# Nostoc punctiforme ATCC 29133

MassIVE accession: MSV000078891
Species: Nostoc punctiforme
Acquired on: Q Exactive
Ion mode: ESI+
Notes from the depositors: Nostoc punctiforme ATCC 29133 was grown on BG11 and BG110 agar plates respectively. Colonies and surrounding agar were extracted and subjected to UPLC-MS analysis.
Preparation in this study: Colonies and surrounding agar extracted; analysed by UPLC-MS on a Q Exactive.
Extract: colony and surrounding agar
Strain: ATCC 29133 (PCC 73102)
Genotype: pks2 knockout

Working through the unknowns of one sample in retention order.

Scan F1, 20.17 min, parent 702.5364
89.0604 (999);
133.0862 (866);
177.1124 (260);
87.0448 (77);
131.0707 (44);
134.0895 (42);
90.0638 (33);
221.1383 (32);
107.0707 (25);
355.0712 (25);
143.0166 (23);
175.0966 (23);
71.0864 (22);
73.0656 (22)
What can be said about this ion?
Best ion formula, uncertain: C35H76NO12+.
Structure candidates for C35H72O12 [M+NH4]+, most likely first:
  CCCCCCCCCCCCCOCCOCCOCCOCCOCCOCCOCCOCCOCCOCCOCCO (41%)
  other (59%)

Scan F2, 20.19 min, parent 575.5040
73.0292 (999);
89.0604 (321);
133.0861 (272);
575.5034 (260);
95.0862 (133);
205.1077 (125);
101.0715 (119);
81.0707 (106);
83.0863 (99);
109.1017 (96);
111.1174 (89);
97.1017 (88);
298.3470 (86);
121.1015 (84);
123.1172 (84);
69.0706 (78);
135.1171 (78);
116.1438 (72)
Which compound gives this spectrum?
Assigned ions: 111.1174 C8H15+, 109.1017 C8H13+, 95.0862 C7H11+, 83.0863 C6H11+, 81.0707 C6H9+, 73.0292 C3H5O2+. Best ion formula, uncertain: C37H67O4+.

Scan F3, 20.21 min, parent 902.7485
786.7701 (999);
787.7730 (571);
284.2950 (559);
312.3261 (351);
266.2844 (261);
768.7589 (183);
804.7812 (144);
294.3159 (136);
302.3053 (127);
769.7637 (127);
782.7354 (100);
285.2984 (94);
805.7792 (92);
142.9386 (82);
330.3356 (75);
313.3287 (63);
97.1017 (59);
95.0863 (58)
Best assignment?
Fragments with one fitting formula: 97.1017 C7H13+, 95.0863 C7H11+.

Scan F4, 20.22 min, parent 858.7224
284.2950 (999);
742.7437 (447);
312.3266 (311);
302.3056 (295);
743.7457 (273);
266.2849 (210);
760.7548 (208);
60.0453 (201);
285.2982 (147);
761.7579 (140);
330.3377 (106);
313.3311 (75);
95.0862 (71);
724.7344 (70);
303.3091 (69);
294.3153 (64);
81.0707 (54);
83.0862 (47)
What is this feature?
Fragments with one fitting formula: 95.0862 C7H11+, 81.0707 C6H9+, 60.0453 C2H6NO+.

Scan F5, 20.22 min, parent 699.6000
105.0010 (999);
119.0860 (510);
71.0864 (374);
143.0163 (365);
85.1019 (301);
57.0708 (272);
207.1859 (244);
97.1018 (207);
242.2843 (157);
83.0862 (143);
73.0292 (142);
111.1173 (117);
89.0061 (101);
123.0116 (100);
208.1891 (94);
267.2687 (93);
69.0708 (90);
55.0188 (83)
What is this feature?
Peaks explained: 143.0163 C6H7O2S+, 119.0860 C9H11+, 105.0010 C3H5O2S+, 71.0864 C5H11+. Best ion formula, uncertain: C42H83O5S+.

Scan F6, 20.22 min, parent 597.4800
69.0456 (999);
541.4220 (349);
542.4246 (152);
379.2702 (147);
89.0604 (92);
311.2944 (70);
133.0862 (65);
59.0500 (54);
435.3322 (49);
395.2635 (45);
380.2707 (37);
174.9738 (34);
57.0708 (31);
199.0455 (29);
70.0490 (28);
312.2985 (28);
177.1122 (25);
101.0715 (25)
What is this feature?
Losses from the precursor: C4H8 to 541.4220. Fragments with one fitting formula: 89.0604 C4H9O2+, 69.0456 C3H5N2+, 59.0500 C3H7O+.

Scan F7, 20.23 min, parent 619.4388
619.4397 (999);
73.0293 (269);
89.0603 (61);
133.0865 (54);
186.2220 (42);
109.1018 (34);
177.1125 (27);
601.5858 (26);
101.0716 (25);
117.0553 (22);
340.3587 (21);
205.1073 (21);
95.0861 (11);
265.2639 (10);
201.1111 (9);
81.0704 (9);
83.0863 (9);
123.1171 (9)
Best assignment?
Fragments with one fitting formula: 117.0553 C5H9O3+, 109.1018 C8H13+, 101.0716 C4H9N2O+, 89.0603 C4H9O2+, 73.0293 C3H5O2+. Possible markers: 89.0603 (polyethylene glycol unit).

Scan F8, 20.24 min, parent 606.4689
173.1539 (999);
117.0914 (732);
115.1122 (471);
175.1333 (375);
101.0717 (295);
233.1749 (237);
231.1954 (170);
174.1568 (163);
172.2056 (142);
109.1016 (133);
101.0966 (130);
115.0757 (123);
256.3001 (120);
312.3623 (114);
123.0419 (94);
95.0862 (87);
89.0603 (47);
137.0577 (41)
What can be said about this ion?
Fragments with one fitting formula: 172.2056 C11H26N+, 109.1016 C8H13+, 101.0717 C4H9N2O+, 95.0862 C7H11+.

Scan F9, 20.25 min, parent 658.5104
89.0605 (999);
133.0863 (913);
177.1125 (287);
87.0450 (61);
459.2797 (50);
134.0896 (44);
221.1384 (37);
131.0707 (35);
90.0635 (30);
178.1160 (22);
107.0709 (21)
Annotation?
Likely formula C33H68O11 ([M+NH4]+, ion C33H72NO11+).
Structure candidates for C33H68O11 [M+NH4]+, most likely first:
  C13-Alcohol-10-ethoxylate, CCCCCCCCCCCCCOCCOCCOCCOCCOCCOCCOCCOCCOCCOCCO (23%)
  CCCCCCCCCCCC(C)OCCOCCOCCOCCOCCOCCOCCOCCOCCOCCO (20%)
  CC(C)CCCCCCCCCCOCCOCCOCCOCCOCCOCCOCCOCCOCCOCCO (5%)
  other (52%)

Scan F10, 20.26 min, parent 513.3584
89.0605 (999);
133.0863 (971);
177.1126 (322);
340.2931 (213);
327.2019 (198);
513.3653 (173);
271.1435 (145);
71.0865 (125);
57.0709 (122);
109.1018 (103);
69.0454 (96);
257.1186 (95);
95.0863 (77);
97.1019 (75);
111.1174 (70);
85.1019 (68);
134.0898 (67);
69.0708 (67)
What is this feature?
Fragments with one fitting formula: 111.1174 C8H15+, 109.1018 C8H13+, 97.1019 C7H13+, 95.0863 C7H11+, 89.0605 C4H9O2+, 71.0865 C5H11+, 69.0454 C3H5N2+, 57.0709 C4H9+. Possible markers: 89.0605 (polyethylene glycol unit).

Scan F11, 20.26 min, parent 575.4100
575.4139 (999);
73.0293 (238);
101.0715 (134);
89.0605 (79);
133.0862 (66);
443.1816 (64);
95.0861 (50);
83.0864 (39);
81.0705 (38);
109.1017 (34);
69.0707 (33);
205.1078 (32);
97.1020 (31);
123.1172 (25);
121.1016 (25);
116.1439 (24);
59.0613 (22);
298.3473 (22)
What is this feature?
Likely formula C29H60O9 ([M+Na]+, ion C29H60NaO9+). Another ion of the same compound would help confirm this.

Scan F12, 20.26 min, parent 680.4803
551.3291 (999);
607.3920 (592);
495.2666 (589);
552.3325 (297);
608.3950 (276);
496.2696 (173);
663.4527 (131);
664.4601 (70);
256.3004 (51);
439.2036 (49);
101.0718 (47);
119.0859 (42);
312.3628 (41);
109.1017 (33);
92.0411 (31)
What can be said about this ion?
Assigned ions: 607.3920 C38H56O4P+, 551.3291 C34H48O4P+. [M+NH4]+ of C42H63O4P, probably Tris(2,4-di-tert-butylphenyl)phosphate, CC(C)(C)c1ccc(OP(=O)(Oc2ccc(C(C)(C)C)cc2C(C)(C)C)Oc2ccc(C(C)(C)C)cc2C(C)(C)C)c(C(C)(C)C)c1. Class: Organic phosphoric acids and derivatives.
Structure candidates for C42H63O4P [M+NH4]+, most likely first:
  Tris(2,4-di-tert-butylphenyl)phosphate, CC(C)(C)c1ccc(OP(=O)(Oc2ccc(C(C)(C)C)cc2C(C)(C)C)Oc2ccc(C(C)(C)C)cc2C(C)(C)C)c(C(C)(C)C)c1 (79%)
  other (21%)

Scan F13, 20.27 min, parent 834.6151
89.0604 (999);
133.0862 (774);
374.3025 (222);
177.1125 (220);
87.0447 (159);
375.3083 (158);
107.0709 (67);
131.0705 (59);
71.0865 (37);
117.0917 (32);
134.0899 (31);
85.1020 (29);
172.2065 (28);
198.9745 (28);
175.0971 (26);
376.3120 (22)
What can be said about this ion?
Fragment formulas: 375.3083 C28H39+, 177.1125 C8H17O4+, 133.0862 C6H13O3+, 107.0709 C4H11O3+, 89.0604 C4H9O2+, 87.0447 C4H7O2+. [M+NH4]+ of C41H84O15; a weak lead is CCCCCCCCCCCCCOCCOCCOCCOCCOCCOCCOCCOCCOCCOCCOCCOCCOCCOCCO or something close to it. Class: Organooxygen compounds.
Structure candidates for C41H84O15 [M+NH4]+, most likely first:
  CCCCCCCCCCCCCOCCOCCOCCOCCOCCOCCOCCOCCOCCOCCOCCOCCOCCOCCO (37%)
  CC(C)CCCCCCCCCCOCCOCCOCCOCCOCCOCCOCCOCCOCCOCCOCCOCCOCCOCCO (5%)
  other (58%)

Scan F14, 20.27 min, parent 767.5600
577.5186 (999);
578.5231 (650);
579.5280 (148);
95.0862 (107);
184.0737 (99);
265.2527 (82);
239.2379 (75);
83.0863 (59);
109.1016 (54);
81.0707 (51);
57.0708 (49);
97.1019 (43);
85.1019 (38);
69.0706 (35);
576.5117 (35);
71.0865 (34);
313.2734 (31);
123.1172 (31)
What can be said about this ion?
Fragments with one fitting formula: 109.1016 C8H13+, 95.0862 C7H11+, 83.0863 C6H11+, 81.0707 C6H9+.

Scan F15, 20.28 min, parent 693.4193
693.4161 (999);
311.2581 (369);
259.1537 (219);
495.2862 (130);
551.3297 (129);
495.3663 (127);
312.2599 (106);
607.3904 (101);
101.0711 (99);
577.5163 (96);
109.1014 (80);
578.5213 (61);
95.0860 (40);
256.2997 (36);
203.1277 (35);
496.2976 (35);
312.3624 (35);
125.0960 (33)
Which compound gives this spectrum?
Fragments with one fitting formula: 109.1014 C8H13+, 101.0711 C4H9N2O+, 95.0860 C7H11+.

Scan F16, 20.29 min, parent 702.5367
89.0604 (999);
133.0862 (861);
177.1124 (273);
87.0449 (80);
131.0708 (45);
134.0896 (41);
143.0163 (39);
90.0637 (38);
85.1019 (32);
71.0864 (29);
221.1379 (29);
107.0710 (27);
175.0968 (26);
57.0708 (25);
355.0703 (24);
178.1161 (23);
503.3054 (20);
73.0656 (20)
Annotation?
Best ion formula, uncertain: C35H76NO12+.
Structure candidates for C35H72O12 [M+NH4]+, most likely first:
  CCCCCCCCCCCCCOCCOCCOCCOCCOCCOCCOCCOCCOCCOCCOCCO (41%)
  other (59%)

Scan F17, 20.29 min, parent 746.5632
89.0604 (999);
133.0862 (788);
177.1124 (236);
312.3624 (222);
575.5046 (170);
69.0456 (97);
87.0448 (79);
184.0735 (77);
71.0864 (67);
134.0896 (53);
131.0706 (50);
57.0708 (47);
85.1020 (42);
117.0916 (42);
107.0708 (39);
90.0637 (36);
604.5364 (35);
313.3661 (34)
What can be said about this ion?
Peaks explained: 312.3624 C21H46N+, 177.1124 C8H17O4+, 133.0862 C6H13O3+, 89.0604 C4H9O2+, 87.0448 C4H7O2+, 71.0864 C5H11+. Best ion formula, uncertain: C37H80NO13+. Class: Organooxygen compounds.

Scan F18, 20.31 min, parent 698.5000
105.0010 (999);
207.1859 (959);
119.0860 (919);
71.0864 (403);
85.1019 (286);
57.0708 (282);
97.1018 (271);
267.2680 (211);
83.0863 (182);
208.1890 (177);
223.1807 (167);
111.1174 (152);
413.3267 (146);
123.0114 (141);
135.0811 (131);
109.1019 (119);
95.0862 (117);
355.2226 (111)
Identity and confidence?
Fragments with one fitting formula: 119.0860 C9H11+, 111.1174 C8H15+, 109.1019 C8H13+, 97.1018 C7H13+, 85.1019 C6H13+, 83.0863 C6H11+, 71.0864 C5H11+, 57.0708 C4H9+.

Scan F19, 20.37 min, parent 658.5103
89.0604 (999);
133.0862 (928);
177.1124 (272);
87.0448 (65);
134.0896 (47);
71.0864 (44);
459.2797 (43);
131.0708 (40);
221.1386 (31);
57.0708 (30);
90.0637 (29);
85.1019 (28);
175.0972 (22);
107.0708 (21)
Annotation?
Likely formula C33H68O11 ([M+NH4]+, ion C33H72NO11+). Class: Organooxygen compounds.
Structure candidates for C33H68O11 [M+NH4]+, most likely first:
  C13-Alcohol-10-ethoxylate, CCCCCCCCCCCCCOCCOCCOCCOCCOCCOCCOCCOCCOCCOCCO (23%)
  CCCCCCCCCCCC(C)OCCOCCOCCOCCOCCOCCOCCOCCOCCOCCO (20%)
  CC(C)CCCCCCCCCCOCCOCCOCCOCCOCCOCCOCCOCCOCCOCCO (5%)
  other (52%)

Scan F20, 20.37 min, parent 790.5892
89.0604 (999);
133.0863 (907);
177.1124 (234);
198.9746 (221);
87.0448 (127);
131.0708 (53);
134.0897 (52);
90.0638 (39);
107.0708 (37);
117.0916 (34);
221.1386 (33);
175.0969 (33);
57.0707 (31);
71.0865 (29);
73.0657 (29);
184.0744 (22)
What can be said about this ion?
Fragment formulas: 177.1124 C8H17O4+, 133.0863 C6H13O3+, 89.0604 C4H9O2+, 87.0448 C4H7O2+. Best ion formula, uncertain: C39H84NO14+.
Structure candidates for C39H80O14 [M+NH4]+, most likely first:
  CCCCCCCCCCCCCOCCOCCOCCOCCOCCOCCOCCOCCOCCOCCOCCOCCOCCO (47%)
  other (53%)

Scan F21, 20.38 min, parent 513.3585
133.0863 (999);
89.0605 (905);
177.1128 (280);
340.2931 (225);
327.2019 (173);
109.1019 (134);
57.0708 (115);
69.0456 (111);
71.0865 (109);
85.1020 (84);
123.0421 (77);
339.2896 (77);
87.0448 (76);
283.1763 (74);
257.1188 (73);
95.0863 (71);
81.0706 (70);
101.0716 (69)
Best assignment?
Fragments with one fitting formula: 109.1019 C8H13+, 95.0863 C7H11+, 89.0605 C4H9O2+, 87.0448 C4H7O2+, 85.1020 C6H13+, 71.0865 C5H11+, 69.0456 C3H5N2+, 57.0708 C4H9+. Possible markers: 89.0605 (polyethylene glycol unit).

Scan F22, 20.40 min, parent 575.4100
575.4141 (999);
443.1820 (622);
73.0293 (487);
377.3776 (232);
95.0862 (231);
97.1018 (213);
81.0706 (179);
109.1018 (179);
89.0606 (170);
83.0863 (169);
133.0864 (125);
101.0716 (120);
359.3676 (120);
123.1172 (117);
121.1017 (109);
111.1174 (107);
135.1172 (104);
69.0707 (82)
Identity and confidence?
Likely formula C29H60O9 ([M+Na]+, ion C29H60NaO9+). Another ion of the same compound would help confirm this.

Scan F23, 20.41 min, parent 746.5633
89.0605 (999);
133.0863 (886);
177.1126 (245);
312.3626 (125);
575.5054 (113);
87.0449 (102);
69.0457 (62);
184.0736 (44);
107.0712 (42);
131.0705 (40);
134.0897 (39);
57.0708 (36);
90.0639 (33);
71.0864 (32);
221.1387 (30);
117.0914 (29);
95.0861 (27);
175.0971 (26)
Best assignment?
Main product ions: 312.3626 C21H46N+, 177.1126 C8H17O4+, 133.0863 C6H13O3+, 89.0605 C4H9O2+. Best ion formula, uncertain: C37H80NO13+. Class: Organooxygen compounds.
Structure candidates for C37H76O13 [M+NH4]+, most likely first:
  CCCCCCCCCCCCCOCCOCCOCCOCCOCCOCCOCCOCCOCCOCCOCCOCCO (16%)
  CCCCCCCCCCCC(C)OCCOCCOCCOCCOCCOCCOCCOCCOCCOCCOCCOCCO (in silico) (6%)
  other (78%)

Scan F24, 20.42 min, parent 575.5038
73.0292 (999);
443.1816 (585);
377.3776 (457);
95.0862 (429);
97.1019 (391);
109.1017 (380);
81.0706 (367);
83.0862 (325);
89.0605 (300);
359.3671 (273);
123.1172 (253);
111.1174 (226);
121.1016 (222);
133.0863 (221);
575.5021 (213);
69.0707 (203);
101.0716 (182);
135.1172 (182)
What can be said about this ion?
Best ion formula, uncertain: C37H67O4+.

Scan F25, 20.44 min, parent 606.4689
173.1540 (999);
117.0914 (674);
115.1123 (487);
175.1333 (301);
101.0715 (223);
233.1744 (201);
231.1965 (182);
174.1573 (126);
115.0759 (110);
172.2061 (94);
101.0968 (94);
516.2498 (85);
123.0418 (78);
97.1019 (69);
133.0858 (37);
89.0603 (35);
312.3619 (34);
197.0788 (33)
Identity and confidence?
Fragments with one fitting formula: 172.2061 C11H26N+, 101.0715 C4H9N2O+, 97.1019 C7H13+.
